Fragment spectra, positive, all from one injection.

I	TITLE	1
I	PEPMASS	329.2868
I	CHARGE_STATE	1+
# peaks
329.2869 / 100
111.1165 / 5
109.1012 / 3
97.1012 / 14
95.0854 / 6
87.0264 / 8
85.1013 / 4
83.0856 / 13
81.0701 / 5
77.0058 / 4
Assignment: Likely formula C20H40OS ([M+H]+, ion C20H41OS+). Retention 418 s.
Peak formulas, by exact mass: 329.2869 C20H41OS+ precursor | 111.1165 C8H15+ | 109.1012 C8H13+ | 97.1012 C7H13+ | 95.0854 C7H11+ | 87.0264 C4H7S+ | 85.1013 C6H13+ | 83.0856 C6H11+ | 81.0701 C6H9+ | 77.0058 C2H5OS+

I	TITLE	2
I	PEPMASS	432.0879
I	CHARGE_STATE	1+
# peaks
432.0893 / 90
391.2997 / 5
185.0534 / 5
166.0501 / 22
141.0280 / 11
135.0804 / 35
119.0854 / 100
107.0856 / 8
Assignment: By mass alone: 135.0804 C9H11O+, 119.0854 C9H11+, 107.0856 C8H11+. Retention 422 s.

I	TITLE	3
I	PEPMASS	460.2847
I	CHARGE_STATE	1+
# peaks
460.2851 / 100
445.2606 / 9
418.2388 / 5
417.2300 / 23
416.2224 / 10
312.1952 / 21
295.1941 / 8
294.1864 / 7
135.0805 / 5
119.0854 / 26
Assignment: Tentative composition C30H38NO3+. This scan alone may not settle the call. Retention 416 s.
Peak formulas, by exact mass: 460.2851 C30H38NO3+ precursor | 445.2606 C29H35NO3+• | 418.2388 C27H32NO3+ loss of C3H6 | 417.2300 C27H31NO3+• | 416.2224 C27H30NO3+ loss of C3H8 | 312.1952 C20H26NO2+ | 295.1941 C20H25NO+• | 135.0805 C9H11O+ | 119.0854 C9H11+

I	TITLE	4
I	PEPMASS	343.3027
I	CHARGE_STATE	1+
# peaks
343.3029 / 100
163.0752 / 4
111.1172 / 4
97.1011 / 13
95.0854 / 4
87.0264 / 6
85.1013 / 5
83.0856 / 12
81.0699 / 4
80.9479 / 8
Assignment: By mass alone: 111.1172 C8H15+, 97.1011 C7H13+, 95.0854 C7H11+, 85.1013 C6H13+, 83.0856 C6H11+, 81.0699 C6H9+. Retention 426 s.

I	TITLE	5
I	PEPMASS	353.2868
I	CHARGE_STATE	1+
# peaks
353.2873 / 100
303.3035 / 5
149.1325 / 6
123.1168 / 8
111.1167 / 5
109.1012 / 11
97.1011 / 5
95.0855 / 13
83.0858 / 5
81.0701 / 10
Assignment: Ranked ion formulas (unconfirmed): C22H41OS+, score 0.41. By mass alone: 149.1325 C11H17+, 123.1168 C9H15+, 111.1167 C8H15+, 109.1012 C8H13+, 97.1011 C7H13+, 95.0855 C7H11+, 83.0858 C6H11+, 81.0701 C6H9+. Retention 413 s.

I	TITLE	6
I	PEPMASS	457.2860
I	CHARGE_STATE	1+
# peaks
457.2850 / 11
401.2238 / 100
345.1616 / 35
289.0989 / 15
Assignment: Likely formula C28H41O3P ([M+H]+, ion C28H42O3P+). Retention 420 s.
Peak formulas, by exact mass: 457.2850 C28H42O3P+ precursor | 401.2238 C24H34O3P+ loss of C4H8 | 345.1616 C20H26O3P+ | 289.0989 C16H18O3P+
Possible structures for C28H41O3P [M+H]+ (probability): CC(C)(C)c1cc(C(C)(C)C)c2op(O)oc3c(C(C)(C)C)cc(C(C)(C)C)cc3c2c1 (0.27) | other (0.73)

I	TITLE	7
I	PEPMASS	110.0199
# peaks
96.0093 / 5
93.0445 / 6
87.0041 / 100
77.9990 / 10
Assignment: Reads as magnesium adduct ion (MgC2H4N3O+). This scan alone may not settle the call. Retention 423 s.

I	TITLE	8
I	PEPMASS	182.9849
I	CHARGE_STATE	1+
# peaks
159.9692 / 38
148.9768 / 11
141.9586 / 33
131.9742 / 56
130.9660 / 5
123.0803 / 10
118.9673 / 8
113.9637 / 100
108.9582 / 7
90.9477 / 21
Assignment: Reads as inorganic or metal-containing ion. Retention 413 s.

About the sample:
Organism or sample type: Homo sapiens
Mass spectrometer: Q Exactive
Method: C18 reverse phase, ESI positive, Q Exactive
Clinical group: no disease reported
Extract: methanol-water (1:1)
Material: tooth powder
Study: phase2 1000 teeth
Repository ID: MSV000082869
